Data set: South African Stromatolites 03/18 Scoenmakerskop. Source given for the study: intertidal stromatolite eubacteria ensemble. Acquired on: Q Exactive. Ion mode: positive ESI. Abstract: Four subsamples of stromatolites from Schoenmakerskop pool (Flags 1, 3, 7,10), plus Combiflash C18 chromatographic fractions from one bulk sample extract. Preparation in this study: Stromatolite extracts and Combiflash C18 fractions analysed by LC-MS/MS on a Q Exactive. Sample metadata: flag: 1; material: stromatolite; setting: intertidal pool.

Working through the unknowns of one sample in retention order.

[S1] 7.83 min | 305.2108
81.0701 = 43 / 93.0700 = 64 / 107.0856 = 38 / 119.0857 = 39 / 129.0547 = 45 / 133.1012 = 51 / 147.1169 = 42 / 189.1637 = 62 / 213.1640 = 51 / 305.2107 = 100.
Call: A weak lead: MG 16:4, C19H30O4, [M+H-H2O]+.
Peak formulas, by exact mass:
81.0701 C6H9+
93.0700 C7H9+
107.0856 C8H11+ loss of C11H18O3
119.0857 C9H11+ loss of C10H18O3
129.0547 C6H9O3+ loss of C13H20
133.1012 C10H13+ loss of C9H16O3
147.1169 C11H15+ loss of C8H14O3
189.1637 C14H21+ loss of C5H8O3
213.1640 C16H21+ loss of C3H8O3
305.2107 C19H29O3+ (precursor)

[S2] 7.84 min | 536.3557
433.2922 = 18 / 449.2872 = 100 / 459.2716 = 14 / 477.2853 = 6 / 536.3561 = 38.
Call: Candidate ion formulas, none certain: C34H50NO2S+ (score 0.83, explains 79%). If C34H50NO2S+: peaks explained: 459.2716 C31H39OS+, 449.2872 C30H41OS+, 433.2922 C30H41S+.

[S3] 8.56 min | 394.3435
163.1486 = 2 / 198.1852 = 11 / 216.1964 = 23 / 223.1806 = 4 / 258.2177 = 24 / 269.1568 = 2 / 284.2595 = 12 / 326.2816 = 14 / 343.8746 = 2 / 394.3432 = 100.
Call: Tentative composition C23H44N3O2+.
Peak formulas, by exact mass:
163.1486 C12H19+
198.1852 C12H24NO+ loss of C11H20N2O
216.1964 C12H26NO2+ loss of C11H18N2
223.1806 C13H23N2O+ loss of C10H21NO
258.2177 C13H28N3O2+ loss of C10H16
284.2595 C17H34NO2+ loss of C6H10N2
326.2816 C18H36N3O2+ loss of C5H8
394.3432 C23H44N3O2+ (precursor)

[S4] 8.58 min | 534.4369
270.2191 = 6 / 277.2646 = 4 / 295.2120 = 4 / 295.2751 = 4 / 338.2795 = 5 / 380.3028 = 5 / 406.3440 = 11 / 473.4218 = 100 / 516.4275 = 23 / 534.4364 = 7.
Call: Candidate ion formulas, none certain: C29H60NO7+ (score 0.93, explains 60%). The first would be C29H59NO7 as [M+H]+. If C29H60NO7+: assigned ions: 516.4275 C29H58NO6+, 473.4218 C28H57O5+. Precursor loses H2O to 516.4275.

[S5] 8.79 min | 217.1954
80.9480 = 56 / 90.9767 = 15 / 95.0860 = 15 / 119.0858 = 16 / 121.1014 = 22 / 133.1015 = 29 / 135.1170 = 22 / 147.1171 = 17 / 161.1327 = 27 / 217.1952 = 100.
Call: Ion formula C16H25+; adduct and structure open.
Peak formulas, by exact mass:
95.0860 C7H11+ loss of C9H14
119.0858 C9H11+ loss of C7H14
121.1014 C9H13+ loss of C7H12
133.1015 C10H13+ loss of C6H12
135.1170 C10H15+ loss of C6H10
147.1171 C11H15+ loss of C5H10
161.1327 C12H17+ loss of C4H8
217.1952 C16H25+ (precursor)

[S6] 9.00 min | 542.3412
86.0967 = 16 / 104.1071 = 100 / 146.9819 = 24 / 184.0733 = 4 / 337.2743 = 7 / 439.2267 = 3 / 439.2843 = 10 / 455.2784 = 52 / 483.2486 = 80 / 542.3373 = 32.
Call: Low-mass fragments fit 104.1071 C5H14NO+, 86.0967 C5H12N+.

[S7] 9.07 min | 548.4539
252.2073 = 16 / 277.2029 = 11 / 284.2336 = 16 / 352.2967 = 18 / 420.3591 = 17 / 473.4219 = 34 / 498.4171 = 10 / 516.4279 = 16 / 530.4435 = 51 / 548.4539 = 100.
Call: C31H58N5O3+; most likely C31H57N5O3 as [M+H]+. No structure assigned.
Peak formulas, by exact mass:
252.2073 C14H26N3O+
277.2029 C15H25N4O+
284.2336 C15H30N3O2+
352.2967 C20H38N3O2+ loss of C11H20N2O
420.3591 C25H46N3O2+ loss of C6H12N2O
473.4219 C29H53N4O+ loss of C2H5NO2
498.4171 C30H52N5O+ loss of CH6O2
516.4279 C30H54N5O2+ loss of CH4O
530.4435 C31H56N5O2+ loss of H2O
548.4539 C31H58N5O3+ (precursor)

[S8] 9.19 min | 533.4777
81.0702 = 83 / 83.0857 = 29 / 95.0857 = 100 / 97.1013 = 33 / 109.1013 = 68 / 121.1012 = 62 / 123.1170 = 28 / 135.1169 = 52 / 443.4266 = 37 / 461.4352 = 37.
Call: C31H65O6+; most likely C31H64O6 as [M+H]+. No structure assigned.
Peak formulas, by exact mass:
81.0702 C6H9+
83.0857 C6H11+
95.0857 C7H11+
97.1013 C7H13+
109.1013 C8H13+
121.1012 C9H13+
123.1170 C9H15+
135.1169 C10H15+
443.4266 C31H55O+ loss of H10O5
461.4352 C31H57O2+ loss of H8O4

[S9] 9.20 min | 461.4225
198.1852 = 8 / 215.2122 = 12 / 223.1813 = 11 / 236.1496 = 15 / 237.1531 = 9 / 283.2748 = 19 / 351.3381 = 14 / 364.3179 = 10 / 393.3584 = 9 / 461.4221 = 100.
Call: Not annotated.

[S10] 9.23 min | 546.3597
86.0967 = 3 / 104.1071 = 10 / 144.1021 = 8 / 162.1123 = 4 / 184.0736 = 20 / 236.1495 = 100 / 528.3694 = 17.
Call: Low-mass fragments fit 144.1021 C7H14NO2+, 104.1071 C5H14NO+.

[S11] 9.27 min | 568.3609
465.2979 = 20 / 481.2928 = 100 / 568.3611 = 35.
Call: Probably LDGTS 22:6, C32H51NO6, as [M+Na]+. This ion alone may not settle the call.
Peak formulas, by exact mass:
465.2979 C28H42NaO4+ loss of C4H9NO2
481.2928 C28H42NaO5+ loss of C4H9NO
568.3611 C32H51NNaO6+ (precursor)

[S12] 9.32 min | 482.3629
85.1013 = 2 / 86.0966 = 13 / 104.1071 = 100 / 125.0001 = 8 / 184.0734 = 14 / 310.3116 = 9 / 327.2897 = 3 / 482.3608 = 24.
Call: Probably LPC O-16:0, C24H52NO6P, as [M+H]+.
Peak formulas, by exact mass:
86.0966 C5H12N+
104.1071 C5H14NO+
125.0001 C2H6O4P+
184.0734 C5H15NO4P+
310.3116 C20H40NO+ loss of C4H13O5P
482.3608 C24H53NO6P+ (precursor)

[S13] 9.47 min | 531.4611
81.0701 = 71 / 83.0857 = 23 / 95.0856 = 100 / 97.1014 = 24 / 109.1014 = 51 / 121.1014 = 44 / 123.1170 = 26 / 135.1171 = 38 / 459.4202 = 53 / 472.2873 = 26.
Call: C31H63O6+; most likely C31H62O6 as [M+H]+. No structure assigned.
Peak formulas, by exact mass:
81.0701 C6H9+
83.0857 C6H11+
95.0856 C7H11+
97.1014 C7H13+
109.1014 C8H13+
121.1014 C9H13+
123.1170 C9H15+
135.1171 C10H15+
459.4202 C31H55O2+ loss of H8O4
Possible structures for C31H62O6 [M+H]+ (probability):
2-[1,2,2,3,3-pentakis(2-hydroxyethyl)cyclononadecyl]ethanol, OCCC1(CCO)CCCCCCCCCCCCCCCCC(CCO)(CCO)C1(CCO)CCO (0.10)
[1,2,2,3,3-pentakis(hydroxymethyl)cyclopentacosyl]methanol, OCC1(CO)CCCCCCCCCCCCCCCCCCCCCCC(CO)(CO)C1(CO)CO (0.09)
not listed (0.81)

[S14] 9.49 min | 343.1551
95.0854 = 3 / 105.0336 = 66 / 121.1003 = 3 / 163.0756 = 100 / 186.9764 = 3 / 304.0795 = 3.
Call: [M+H]+ of C20H22O5; best candidate, uncertain: Di(propylene glycol) dibenzoate, CC(COCC(C)OC(=O)c1ccccc1)OC(=O)c1ccccc1. Likely class: Benzene and substituted derivatives.
Peak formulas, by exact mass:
105.0336 C7H5O+
163.0756 C10H11O2+ loss of C10H12O3
Possible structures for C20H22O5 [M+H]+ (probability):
Di(propylene glycol) dibenzoate, CC(COCC(C)OC(=O)c1ccccc1)OC(=O)c1ccccc1 (0.60)
2-(2-benzoyloxypropoxy)propyl benzoate, CC(COC(=O)c1ccccc1)OCC(C)OC(=O)c1ccccc1 (0.11)
3-(3-benzoyloxypropoxy)propyl benzoate, O=C(OCCCOCCCOC(=O)c1ccccc1)c1ccccc1 (0.10)
2-(1-benzoyloxypropan-2-yloxy)propyl benzoate, CC(COC(=O)c1ccccc1)OC(C)COC(=O)c1ccccc1 (0.09)
not listed (0.10)

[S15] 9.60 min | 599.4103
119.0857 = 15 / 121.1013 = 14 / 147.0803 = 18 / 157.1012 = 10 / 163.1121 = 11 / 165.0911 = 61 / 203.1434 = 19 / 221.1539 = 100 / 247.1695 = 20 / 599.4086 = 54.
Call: Tentative composition C40H55O4+.
Peak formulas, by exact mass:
119.0857 C9H11+
121.1013 C9H13+
147.0803 C10H11O+
157.1012 C12H13+
163.1121 C11H15O+
165.0911 C10H13O2+
203.1434 C14H19O+
221.1539 C14H21O2+
247.1695 C16H23O2+
599.4086 C40H55O4+ (precursor)

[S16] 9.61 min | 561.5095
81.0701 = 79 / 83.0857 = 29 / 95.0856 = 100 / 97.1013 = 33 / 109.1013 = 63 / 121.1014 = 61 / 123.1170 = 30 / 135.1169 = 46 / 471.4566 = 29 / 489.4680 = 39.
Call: Candidate ion formulas, none certain: C33H69O6+ (score 0.69, explains 96%). The first would be C33H68O6 as [M+H]+. If C33H69O6+: peaks explained: 489.4680 C33H61O2+, 471.4566 C33H59O+, 135.1169 C10H15+, 123.1170 C9H15+, 121.1014 C9H13+, 109.1013 C8H13+, 97.1013 C7H13+, 95.0856 C7H11+, 83.0857 C6H11+, 81.0701 C6H9+.

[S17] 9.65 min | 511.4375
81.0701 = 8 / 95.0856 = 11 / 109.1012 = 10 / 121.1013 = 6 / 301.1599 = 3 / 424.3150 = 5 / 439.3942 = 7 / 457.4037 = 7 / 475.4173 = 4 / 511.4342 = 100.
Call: Candidate ion formulas, none certain: C31H59O5+ (score 0.42, explains 75%). Precursor loses 2 H2O to 475.4173. Low-mass fragments fit 121.1013 C9H13+, 109.1012 C8H13+, 95.0856 C7H11+, 81.0701 C6H9+.

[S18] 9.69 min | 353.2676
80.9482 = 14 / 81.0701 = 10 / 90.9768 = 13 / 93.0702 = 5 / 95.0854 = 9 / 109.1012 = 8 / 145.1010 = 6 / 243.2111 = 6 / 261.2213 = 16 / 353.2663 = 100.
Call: Low-mass fragments fit 145.1010 C11H13+, 109.1012 C8H13+, 95.0854 C7H11+, 93.0702 C7H9+, 81.0701 C6H9+.

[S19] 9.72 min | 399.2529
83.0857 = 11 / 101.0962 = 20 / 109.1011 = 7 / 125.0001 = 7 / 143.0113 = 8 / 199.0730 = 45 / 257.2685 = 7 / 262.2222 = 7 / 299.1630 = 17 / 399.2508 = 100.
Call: Likely Tri(butoxyethyl)phosphate, CCCCOCCOP(=O)(OCCOCCCC)OCCOCCCC or a close isomer (C18H39O7P, [M+H]+). Likely class: Organic phosphoric acids and derivatives.
Peak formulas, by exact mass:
83.0857 C6H11+
101.0962 C6H13O+
109.1011 C8H13+
125.0001 C2H6O4P+
143.0113 C2H8O5P+
199.0730 C6H16O5P+
299.1630 C12H28O6P+ loss of C6H12O
399.2508 C18H40O7P+ (precursor)
Possible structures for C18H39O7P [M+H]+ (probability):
Tri(butoxyethyl)phosphate, CCCCOCCOP(=O)(OCCOCCCC)OCCOCCCC (0.43)
not listed (0.57)

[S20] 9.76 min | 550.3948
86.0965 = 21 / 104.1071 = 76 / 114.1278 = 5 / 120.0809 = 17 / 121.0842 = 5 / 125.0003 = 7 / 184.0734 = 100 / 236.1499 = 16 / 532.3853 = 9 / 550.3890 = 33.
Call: Low-mass fragments fit 120.0809 C8H10N+, 104.1071 C5H14NO+, 86.0965 C5H12N+.

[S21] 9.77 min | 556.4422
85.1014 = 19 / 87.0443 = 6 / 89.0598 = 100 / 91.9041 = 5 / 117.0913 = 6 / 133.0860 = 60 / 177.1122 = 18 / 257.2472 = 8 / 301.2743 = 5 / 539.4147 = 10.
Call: [M+NH4]+ of C28H58O9; a weak lead is Octaethylene glycol monododecyl ether, CCCCCCCCCCCCOCCOCCOCCOCCOCCOCCOCCOCCO or something close to it. Likely class: Organooxygen compounds.
Peak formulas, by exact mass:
85.1014 C6H13+
87.0443 C4H7O2+
89.0598 C4H9O2+
117.0913 C6H13O2+
133.0860 C6H13O3+
177.1122 C8H17O4+
257.2472 C16H33O2+
301.2743 C18H37O3+
539.4147 C28H59O9+ loss of NH3
Possible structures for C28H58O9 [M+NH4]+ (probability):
Octaethylene glycol monododecyl ether, CCCCCCCCCCCCOCCOCCOCCOCCOCCOCCOCCOCCO (0.58)
not listed (0.42)

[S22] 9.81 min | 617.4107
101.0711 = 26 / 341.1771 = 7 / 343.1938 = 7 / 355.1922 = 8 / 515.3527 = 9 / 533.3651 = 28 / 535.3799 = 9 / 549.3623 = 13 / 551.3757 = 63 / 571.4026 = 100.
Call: Low-mass fragments fit 101.0711 C4H9N2O+.

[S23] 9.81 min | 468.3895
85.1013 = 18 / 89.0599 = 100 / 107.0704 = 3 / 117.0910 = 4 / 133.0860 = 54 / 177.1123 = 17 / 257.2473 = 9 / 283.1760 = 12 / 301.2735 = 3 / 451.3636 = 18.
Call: C24H54NO7+; most likely C24H50O7 as [M+NH4]+. No structure assigned. Likely class: Organooxygen compounds.
Peak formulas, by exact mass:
85.1013 C6H13+
257.2473 C16H33O2+
283.1760 C12H27O7+ loss of C12H27N
451.3636 C24H51O7+ loss of NH3
Possible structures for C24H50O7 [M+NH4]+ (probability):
Hexaethylene glycol monododecyl ether, CCCCCCCCCCCCOCCOCCOCCOCCOCCOCCO (0.38)
CCCCCCCCCCC(C)OCCOCCOCCOCCOCCOCCO (in silico) (0.05)
not listed (0.57)

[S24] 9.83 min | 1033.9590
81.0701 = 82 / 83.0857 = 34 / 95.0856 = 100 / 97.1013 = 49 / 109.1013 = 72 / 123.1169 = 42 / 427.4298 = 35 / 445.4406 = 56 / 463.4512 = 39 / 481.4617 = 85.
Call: Tentative composition C62H129O10+.
Peak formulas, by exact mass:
81.0701 C6H9+
83.0857 C6H11+
95.0856 C7H11+
97.1013 C7H13+
109.1013 C8H13+
123.1169 C9H15+
427.4298 C31H55+
445.4406 C31H57O+
463.4512 C31H59O2+
481.4617 C31H61O3+

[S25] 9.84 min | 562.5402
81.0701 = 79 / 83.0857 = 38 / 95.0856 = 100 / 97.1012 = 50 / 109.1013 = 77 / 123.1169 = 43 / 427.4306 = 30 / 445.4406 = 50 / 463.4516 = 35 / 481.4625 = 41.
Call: Low-mass fragments fit 123.1169 C9H15+, 109.1013 C8H13+, 97.1012 C7H13+, 95.0856 C7H11+, 83.0857 C6H11+, 81.0701 C6H9+.

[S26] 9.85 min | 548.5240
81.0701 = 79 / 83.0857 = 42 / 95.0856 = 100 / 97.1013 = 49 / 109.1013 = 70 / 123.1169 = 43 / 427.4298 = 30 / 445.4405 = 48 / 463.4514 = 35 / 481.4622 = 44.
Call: Tentative composition C32H70NO5+.
Peak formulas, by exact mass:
81.0701 C6H9+
83.0857 C6H11+
95.0856 C7H11+
97.1013 C7H13+
109.1013 C8H13+
123.1169 C9H15+
445.4405 C31H57O+ loss of CH13NO4
463.4514 C31H59O2+ loss of CH11NO3
481.4622 C31H61O3+ loss of CH9NO2

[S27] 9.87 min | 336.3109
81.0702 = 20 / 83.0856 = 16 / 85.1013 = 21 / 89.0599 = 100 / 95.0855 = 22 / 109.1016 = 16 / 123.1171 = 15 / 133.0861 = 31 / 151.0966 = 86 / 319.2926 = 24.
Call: [M+NH4]+ of C18H38O4; a weak lead is Triethylene Glycol Monododecyl Ether, CCCCCCCCCCCCOCCOCCOCCO or something close to it. Likely class: Organooxygen compounds.
Peak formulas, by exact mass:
81.0702 C6H9+
83.0856 C6H11+
85.1013 C6H13+
95.0855 C7H11+
109.1016 C8H13+
123.1171 C9H15+
151.0966 C6H15O4+ loss of C12H27N
Possible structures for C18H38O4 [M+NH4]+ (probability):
Triethylene Glycol Monododecyl Ether, CCCCCCCCCCCCOCCOCCOCCO (0.68)
not listed (0.32)

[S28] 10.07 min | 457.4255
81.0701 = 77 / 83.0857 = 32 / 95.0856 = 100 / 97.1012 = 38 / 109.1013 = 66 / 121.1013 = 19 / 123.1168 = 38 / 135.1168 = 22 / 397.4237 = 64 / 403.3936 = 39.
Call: C28H57O4+; most likely C28H56O4 as [M+H]+. No structure assigned.
Peak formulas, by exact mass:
81.0701 C6H9+
83.0857 C6H11+
95.0856 C7H11+
97.1012 C7H13+
109.1013 C8H13+
121.1013 C9H13+
123.1168 C9H15+
135.1168 C10H15+
403.3936 C28H51O+ loss of 3 H2O
Possible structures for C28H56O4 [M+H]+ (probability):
2-[1,2,2-tris(2-hydroxyethyl)cycloicosyl]ethanol, OCCC1(CCO)CCCCCCCCCCCCCCCCCCC1(CCO)CCO (0.10)
[1,2,2-tris(hydroxymethyl)cyclotetracosyl]methanol, OCC1(CO)CCCCCCCCCCCCCCCCCCCCCCC1(CO)CO (0.04)
not listed (0.86)

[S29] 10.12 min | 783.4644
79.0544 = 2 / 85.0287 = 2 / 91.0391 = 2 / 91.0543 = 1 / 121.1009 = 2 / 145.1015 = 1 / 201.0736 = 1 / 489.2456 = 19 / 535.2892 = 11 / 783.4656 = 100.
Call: Low-mass fragments fit 145.1015 C11H13+, 121.1009 C9H13+, 91.0543 C7H7+, 91.0391 C3H7O3+, 85.0287 C4H5O2+, 79.0544 C6H7+.

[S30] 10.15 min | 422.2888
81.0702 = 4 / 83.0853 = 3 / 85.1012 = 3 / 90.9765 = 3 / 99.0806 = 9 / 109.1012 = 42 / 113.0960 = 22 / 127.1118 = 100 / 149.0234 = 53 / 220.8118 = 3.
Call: Tentative composition C24H40NO5+.
Peak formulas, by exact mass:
99.0806 C6H11O+
109.1012 C8H13+
113.0960 C7H13O+
127.1118 C8H15O+
149.0234 C8H5O3+

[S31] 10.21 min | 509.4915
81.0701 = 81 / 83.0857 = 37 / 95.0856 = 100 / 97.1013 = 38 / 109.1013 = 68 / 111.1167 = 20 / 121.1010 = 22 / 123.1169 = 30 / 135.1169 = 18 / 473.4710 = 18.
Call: Tentative composition C33H65O3+.
Peak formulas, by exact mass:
81.0701 C6H9+
83.0857 C6H11+
95.0856 C7H11+
97.1013 C7H13+
109.1013 C8H13+
111.1167 C8H15+
121.1010 C9H13+
123.1169 C9H15+
135.1169 C10H15+
473.4710 C33H61O+ loss of 2 H2O

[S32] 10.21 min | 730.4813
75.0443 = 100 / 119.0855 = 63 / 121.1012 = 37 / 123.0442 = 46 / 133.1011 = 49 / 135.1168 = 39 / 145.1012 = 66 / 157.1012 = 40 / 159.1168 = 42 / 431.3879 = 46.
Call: Candidate ion formulas, none certain: C42H69NO7P+ (score 0.54, explains 100%). The first would be C42H68NO7P as [M+H]+. If C42H69NO7P+: main product ions: 431.3879 C29H51O2+, 159.1168 C12H15+, 157.1012 C12H13+, 145.1012 C11H13+, 135.1168 C10H15+, 133.1011 C10H13+, 123.0442 C7H7O2+, 121.1012 C9H13+, 119.0855 C9H11+, 75.0443 C3H7O2+.

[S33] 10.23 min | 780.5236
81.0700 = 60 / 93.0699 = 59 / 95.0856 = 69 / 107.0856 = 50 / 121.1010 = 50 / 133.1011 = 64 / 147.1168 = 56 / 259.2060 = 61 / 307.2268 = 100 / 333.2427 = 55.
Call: Low-mass fragments fit 147.1168 C11H15+, 133.1011 C10H13+, 121.1010 C9H13+, 107.0856 C8H11+, 95.0856 C7H11+, 93.0699 C7H9+, 81.0700 C6H9+.

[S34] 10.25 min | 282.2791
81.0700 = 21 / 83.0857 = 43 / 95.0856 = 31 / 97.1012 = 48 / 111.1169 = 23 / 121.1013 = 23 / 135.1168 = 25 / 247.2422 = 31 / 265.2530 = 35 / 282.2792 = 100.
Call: A weak lead: FA 18:1 amide, C18H35NO, [M+H]+.
Peak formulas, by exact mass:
81.0700 C6H9+
83.0857 C6H11+ loss of C12H25NO
95.0856 C7H11+ loss of C11H25NO
97.1012 C7H13+ loss of C11H23NO
111.1169 C8H15+ loss of C10H21NO
121.1013 C9H13+ loss of C9H23NO
135.1168 C10H15+ loss of C8H21NO
247.2422 C18H31+ loss of H2O + NH3
265.2530 C18H33O+ loss of NH3
282.2792 C18H36NO+ (precursor)
